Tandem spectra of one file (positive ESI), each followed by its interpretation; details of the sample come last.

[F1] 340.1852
86.097	5 C5H12N+
108.045	21 C6H6NO+
126.055	11 C6H8NO2+
163.087	4 C9H11N2O+
165.066	7 C8H9N2O2+
169.134	5 C9H17N2O+
181.097	100 C9H13N2O2+
191.082	5 C10H11N2O2+
209.092	11 C10H13N2O3+
215.139	4
227.103	7 C10H15N2O4+
322.173	4
322.248	4
340.182	22
Annotation: C16H26N3O5+; most likely C16H25N3O5 as [M+H]+. No structure assigned. Likely class: Carboxylic acids and derivatives. Retention 196 s.

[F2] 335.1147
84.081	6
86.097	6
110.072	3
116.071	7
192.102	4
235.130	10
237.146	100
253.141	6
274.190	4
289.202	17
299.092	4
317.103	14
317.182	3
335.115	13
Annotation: By mass alone: 116.071 C5H10NO2+, 86.097 C5H12N+, 84.081 C5H10N+. Retention 196 s.

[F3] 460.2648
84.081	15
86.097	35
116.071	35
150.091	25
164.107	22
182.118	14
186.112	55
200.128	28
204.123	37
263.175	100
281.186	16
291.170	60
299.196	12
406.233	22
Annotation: Neutral losses: 3 H2O to 406.233. By mass alone: 164.107 C10H14NO+, 150.091 C9H12NO+, 116.071 C5H10NO2+, 86.097 C5H12N+, 84.081 C5H10N+. Candidate ion formulas, none certain: C21H38N3O8+ (92% of fragment height). Retention 190 s.

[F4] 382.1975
84.081	8 C5H10N+
86.097	10 C5H12N+
110.072	10 C5H8N3+
116.071	9 C5H10NO2+
159.092	5 C10H11N2+
173.129	4 C8H17N2O2+
237.123	7 C12H17N2O3+
251.151	5
283.129	18 C13H19N2O5+ loss of C5H9NO
285.123	5 C16H17N2O3+ loss of C2H11NO3
300.134	4 C16H18N3O3+ loss of C2H10O3
300.171	6 C17H22N3O2+ loss of CH6O4
336.192	30 C17H26N3O4+ loss of CH2O2
382.197	100 C18H28N3O6+ precursor
Annotation: C18H28N3O6+; most likely C18H27N3O6 as [M+H]+. No structure assigned. This scan alone may not settle the call. Retention 194 s.
Chance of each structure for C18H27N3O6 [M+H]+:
  0.10 Ser-Ile-Tyr, CCC(C)C(NC(=O)C(N)CO)C(=O)NC(Cc1ccc(O)cc1)C(=O)O
  0.09 Ser-Leu-Tyr, CC(C)CC(NC(=O)C(N)CO)C(=O)NC(Cc1ccc(O)cc1)C(=O)O
  0.09 Ile-Ser-Tyr, CCC(C)C(N)C(=O)NC(CO)C(=O)NC(Cc1ccc(O)cc1)C(=O)O
  0.04 Leu-Ser-Tyr, CC(C)CC(N)C(=O)NC(CO)C(=O)NC(Cc1ccc(O)cc1)C(=O)O
  0.03 Thr-Val-Tyr, CC(C)C(NC(=O)C(N)C(C)O)C(=O)NC(Cc1ccc(O)cc1)C(=O)O
  0.65 other

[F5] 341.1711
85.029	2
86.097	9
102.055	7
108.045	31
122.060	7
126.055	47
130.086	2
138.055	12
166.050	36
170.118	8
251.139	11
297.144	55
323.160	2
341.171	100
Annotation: Likely metal adduct ion. Retention 185 s.

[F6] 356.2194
95.061	8 C5H7N2+
110.072	27 C5H8N3+
152.082	12 C7H10N3O+
156.077	8 C6H10N3O2+
180.077	3 C8H10N3O2+
198.087	7 C8H12N3O3+
253.137	11
253.191	5 C14H25N2O2+
268.202	33 C14H26N3O2+ loss of C3H4O3
310.212	18 C16H28N3O3+ loss of CH2O2
312.207	4
314.207	18 C15H28N3O4+ loss of C2H2O
338.207	5 C17H28N3O4+ loss of H2O
356.218	100 C17H30N3O5+ precursor
Annotation: Ion formula probably C17H30N3O5+. Retention 195 s.
Chance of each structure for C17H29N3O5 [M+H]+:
  0.41 N(alpha)-acetyl-N(tele)-(1,4-dihydroxynonan-3-yl)-histidine, CCCCCC(O)C(CCO)n1cnc(CC(NC(C)=O)C(=O)O)c1
  0.59 other

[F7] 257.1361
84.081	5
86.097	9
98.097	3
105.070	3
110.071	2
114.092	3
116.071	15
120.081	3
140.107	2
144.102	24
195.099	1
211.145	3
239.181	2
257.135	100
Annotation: By mass alone: 140.107 C8H14NO+, 120.081 C8H10N+, 114.092 C6H12NO+, 110.071 C5H8N3+, 105.070 C8H9+, 98.097 C6H12N+, 86.097 C5H12N+, 84.081 C5H10N+. Candidate ion formulas, none certain: C9H17N6O3+ (81% of fragment height). Retention 194 s.

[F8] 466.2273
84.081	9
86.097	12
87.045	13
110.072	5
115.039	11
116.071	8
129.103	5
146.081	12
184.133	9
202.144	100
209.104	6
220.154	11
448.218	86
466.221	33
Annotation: Neutral losses: H2O to 448.218. By mass alone: 146.081 C6H12NO3+, 116.071 C5H10NO2+, 115.039 C5H7O3+, 87.045 C4H7O2+, 86.097 C5H12N+, 84.081 C5H10N+. Retention 188 s.

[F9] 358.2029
84.081	13
86.097	87
87.045	20 C4H7O2+
89.060	46
103.039	73 C4H7O3+
116.071	100
131.070	10 C6H11O3+
133.086	39
147.065	10 C6H11O4+
215.139	12
229.155	17
243.134	28
294.076	9
341.181	21
Annotation: Ion formula probably C18H32NO4S+. This spectrum alone may not be enough to confirm it. Retention 189 s.

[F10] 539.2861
84.081	9 C5H10N+
86.097	11 C5H12N+
100.076	7 C5H10NO+
110.072	35 C5H8N3+
116.071	14 C5H10NO2+
166.061	14 C7H8N3O2+
178.061	8 C8H8N3O2+
222.087	21 C10H12N3O3+
239.114	36
267.109	7 C11H15N4O4+
283.140	100
311.134	34 C13H19N4O5+
323.196	12 C17H27N2O4+
424.219	45 C19H30N5O6+
Annotation: Ion formula probably C24H39N6O8+. Retention 185 s.

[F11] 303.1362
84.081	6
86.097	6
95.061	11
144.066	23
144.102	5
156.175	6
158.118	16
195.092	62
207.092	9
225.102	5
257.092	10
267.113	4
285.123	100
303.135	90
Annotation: By mass alone: 158.118 C8H16NO2+, 156.175 C10H22N+, 144.066 C6H10NO3+, 95.061 C5H7N2+, 86.097 C5H12N+, 84.081 C5H10N+. Retention 186 s.

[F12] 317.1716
84.081	21 C5H10N+
85.040	25 C3H5N2O+
86.097	55 C5H12N+
100.076	31 C5H10NO+
105.070	11 C8H9+
112.076	11 C6H10NO+
116.071	11 C5H10NO2+
128.071	22 C6H10NO2+
130.086	81 C6H12NO2+
140.071	15 C7H10NO2+
142.086	15 C7H12NO2+
158.081	100 C7H12NO3+
158.117	36 C8H16NO2+
271.166	45 C13H23N2O4+ loss of CH2O2
Annotation: Ion formula probably C14H25N2O6+. Likely class: Carboxylic acids and derivatives. Retention 193 s.

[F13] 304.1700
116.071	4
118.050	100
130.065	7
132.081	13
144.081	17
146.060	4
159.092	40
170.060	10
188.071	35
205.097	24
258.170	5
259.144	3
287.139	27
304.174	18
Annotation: By mass alone: 144.081 C10H10N+, 132.081 C9H10N+, 130.065 C9H8N+, 118.050 C4H8NO3+. Retention 194 s.

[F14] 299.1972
84.081	23 C5H10N+
86.097	13 C5H12N+
89.043	14
105.070	14 C8H9+
116.071	13 C5H10NO2+
123.056	17 C6H7N2O+
124.059	12
138.091	8 C8H12NO+
152.071	7 C8H10NO2+
156.138	36 C9H18NO+
166.086	10 C9H12NO2+
194.154	24 C12H20NO+
281.184	13
299.197	100 C15H27N2O4+ precursor
Annotation: Ion formula probably C15H27N2O4+. Another ion of the same compound would help confirm this. Retention 190 s.

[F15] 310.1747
84.081	2 C5H10N+
86.097	3 C5H12N+
98.022	2 C2H5NNaO2+
110.072	1
116.071	3 C5H10NO2+
133.076	2 C8H9N2+
151.086	2
154.084	8 C6H13NNaO2+
175.123	2 C11H15N2+
197.090	42 C7H14N2NaO3+
211.105	4 C8H16N2NaO3+ loss of C5H9NO
264.171	7
292.166	11
310.174	100 C13H25N3NaO4+ precursor
Annotation: C13H25N3NaO4+; most likely C13H25N3O4 as [M+Na]+. No structure assigned. Retention 181 s.

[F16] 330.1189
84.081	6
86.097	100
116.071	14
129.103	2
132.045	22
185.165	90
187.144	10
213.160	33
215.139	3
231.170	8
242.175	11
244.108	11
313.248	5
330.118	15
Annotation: Ion formula probably C15H16N5O4+. This scan alone may not settle the call. Retention 189 s.

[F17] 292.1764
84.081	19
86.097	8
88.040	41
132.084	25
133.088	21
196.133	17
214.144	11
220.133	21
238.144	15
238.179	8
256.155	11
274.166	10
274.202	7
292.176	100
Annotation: C13H27N2O3S+; most likely C13H26N2O3S as [M+H]+. No structure assigned. What was isolated is the M+1 isotope of that ion. Retention 185 s.

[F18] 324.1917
84.081	4 C5H10N+
86.097	4 C5H12N+
116.071	3 C5H10NO2+
121.076	5 C7H9N2+
147.092	6 C9H11N2+
149.071	6 C8H9N2O+
154.084	8
165.102	13 C9H13N2O+
211.071	6 C9H11N2O4+
211.106	34
278.157	3
280.166	3 C14H22N3O3+ loss of C2H4O
306.181	3 C16H24N3O3+ loss of H2O
324.191	100 C16H26N3O4+ precursor
Annotation: C16H26N3O4+; most likely C16H25N3O4 as [M+H]+. No structure assigned. Likely class: Carboxylic acids and derivatives. Retention 181 s.

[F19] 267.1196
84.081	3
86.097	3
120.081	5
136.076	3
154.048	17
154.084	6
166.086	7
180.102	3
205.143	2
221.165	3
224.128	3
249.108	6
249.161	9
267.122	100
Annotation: No confident match or formula. Retention 190 s.

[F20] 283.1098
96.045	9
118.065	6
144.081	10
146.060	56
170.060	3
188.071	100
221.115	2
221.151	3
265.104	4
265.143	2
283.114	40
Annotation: By mass alone: 144.081 C10H10N+, 118.065 C8H8N+, 96.045 C5H6NO+. Candidate ion formulas, none certain: C13H19N2O3S+ (81% of fragment height). Retention 195 s.

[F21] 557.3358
84.081	6 C5H10N+
86.097	6 C5H12N+
98.097	5 C6H12N+
112.112	23 C7H14N+
129.139	17 C7H17N2+
151.075	5 C9H11O2+
155.118	5 C8H15N2O+
191.070	62 C11H11O3+
247.144	4 C14H19N2O2+
248.128	16 C14H18NO3+
319.202	6 C18H27N2O3+
378.239	6 C20H32N3O4+
393.246	9 C29H31N+•
557.334	100 C30H45N4O6+ precursor
Annotation: Ion formula probably C30H45N4O6+. Retention 192 s.

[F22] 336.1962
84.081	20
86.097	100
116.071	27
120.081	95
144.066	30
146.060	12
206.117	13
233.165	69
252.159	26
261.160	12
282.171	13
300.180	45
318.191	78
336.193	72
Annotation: By mass alone: 144.066 C6H10NO3+, 120.081 C8H10N+, 116.071 C5H10NO2+, 86.097 C5H12N+, 84.081 C5H10N+. Retention 181 s.

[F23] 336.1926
84.081	16 C5H10N+
86.097	87 C5H12N+
116.071	19 C5H10NO2+
120.081	100 C8H10N+
177.102	15 C10H13N2O+
223.108	18 C11H15N2O3+
233.165	54 C14H21N2O+
261.160	14 C15H21N2O2+ loss of C2H5NO2
275.195	11
290.205	48
292.240	13
300.181	16
318.191	17
336.190	23 C17H26N3O4+ precursor
Annotation: Ion formula probably C17H26N3O4+. Retention 189 s.
Chance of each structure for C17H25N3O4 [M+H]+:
  0.22 Leu-Phe-Gly, CC(C)CC(N)C(=O)NC(Cc1ccccc1)C(=O)NCC(=O)O
  0.07 Leu-Gly-Phe, CC(C)CC(N)C(=O)NCC(=O)NC(Cc1ccccc1)C(=O)O
  0.05 Ile-Phe-Gly, CCC(C)C(N)C(=O)NC(Cc1ccccc1)C(=O)NCC(=O)O
  0.05 Phe-Leu-Gly, CC(C)CC(NC(=O)C(N)Cc1ccccc1)C(=O)NCC(=O)O
  0.05 Phe-Ile-Gly, CCC(C)C(NC(=O)C(N)Cc1ccccc1)C(=O)NCC(=O)O
  0.56 other

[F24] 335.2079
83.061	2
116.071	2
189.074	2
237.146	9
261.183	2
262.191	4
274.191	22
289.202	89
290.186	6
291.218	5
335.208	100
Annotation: Neutral losses: CH2O2 to 289.202. Candidate ion formulas, none certain: C17H27N4O3+ (86% of fragment height); C16H31O7+ (33% of fragment height). The first would be C17H26N4O3 as [M+H]+. If C17H27N4O3+: fragments: 291.218 C16H27N4O+, 290.186 C16H24N3O2+, 289.202 C16H25N4O+, 274.191 C16H24N3O+, 262.191 C15H24N3O+. Retention 192 s.

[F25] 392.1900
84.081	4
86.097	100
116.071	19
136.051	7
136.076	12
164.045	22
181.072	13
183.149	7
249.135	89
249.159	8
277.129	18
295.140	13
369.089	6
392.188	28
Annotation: By mass alone: 136.076 C8H10NO+, 116.071 C5H10NO2+, 86.097 C5H12N+. Retention 193 s.

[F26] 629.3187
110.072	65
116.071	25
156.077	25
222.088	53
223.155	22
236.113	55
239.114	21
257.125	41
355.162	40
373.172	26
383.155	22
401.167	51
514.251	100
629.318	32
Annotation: By mass alone: 156.077 C6H10N3O2+, 116.071 C5H10NO2+. Retention 182 s.

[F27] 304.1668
116.071	5 C5H10NO2+
118.050	66 C4H8NO3+
127.087	5 C6H11N2O+
130.065	10 C9H8N+
132.081	17 C9H10N+
144.081	22 C10H10N+
146.060	10 C9H8NO+
159.092	52 C10H11N2+
170.060	13 C11H8NO+
188.071	100 C11H10NO2+
205.097	70 C11H13N2O2+ loss of C5H9NO
259.144	4
287.139	35 C16H19N2O3+ loss of NH3
304.168	26 C16H22N3O3+ precursor
Annotation: [M+H]+ of C16H21N3O3; probably Val-trp, CC(C)C(N)C(=O)NC(Cc1c[nH]c2ccccc12)C(=O)O or a near isomer. Likely class: Carboxylic acids and derivatives. Retention 196 s.
Chance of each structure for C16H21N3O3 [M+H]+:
  0.25 Val-trp, CC(C)C(N)C(=O)NC(Cc1c[nH]c2ccccc12)C(=O)O
  0.09 tryptophylvaline, CC(C)C(NC(=O)C(N)Cc1c[nH]c2ccccc12)C(=O)O
  0.66 other

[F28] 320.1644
84.081	3
86.097	4 C5H12N+
116.071	100 C5H10NO2+
120.081	36 C8H10N+
127.087	7 C6H11N2O+
155.081	4
177.102	38 C10H13N2O+
188.128	3
205.098	5 C11H13N2O2+
260.149	3
274.191	2
284.149	4
302.159	7
320.165	7 C13H26N3O4S+ precursor
Annotation: C13H26N3O4S+; most likely C13H25N3O4S as [M+H]+. No structure assigned. This scan alone may not settle the call. Retention 193 s.
Chance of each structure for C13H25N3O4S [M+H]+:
  0.06 Gly-Met-Leu, CSCCC(NC(=O)CN)C(=O)NC(CC(C)C)C(=O)O
  0.04 Gly-Met-Ile, CCC(C)C(NC(=O)C(CCSC)NC(=O)CN)C(=O)O
  0.90 other

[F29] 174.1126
86.097	100 C5H12N+ loss of C3H4O3
128.107	53 C7H14NO+ loss of CH2O2
132.102	19 C6H14NO2+ loss of C2H2O
Annotation: Tentatively N-acetyl-l-leucine, CC(=O)NC(CC(C)C)C(=O)O or a related isomer (C8H15NO3, [M+H]+). Likely class: Carboxylic acids and derivatives. Retention 191 s.
Chance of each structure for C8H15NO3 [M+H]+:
  0.63 N-acetyl-l-leucine, CC(=O)NC(CC(C)C)C(=O)O
  0.06 N-Acetyl-allo-isoleucine, CCC(C)C(NC(C)=O)C(=O)O
  0.06 N-acetyl-d-norleucine, CCCCC(NC(C)=O)C(=O)O
  0.25 other

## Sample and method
MS platform: Q Exactive
Preparation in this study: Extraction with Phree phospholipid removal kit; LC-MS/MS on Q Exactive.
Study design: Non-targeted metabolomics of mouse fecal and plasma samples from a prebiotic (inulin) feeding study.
Run type: pooled QC
Dataset: Plasma and Fecal Samples
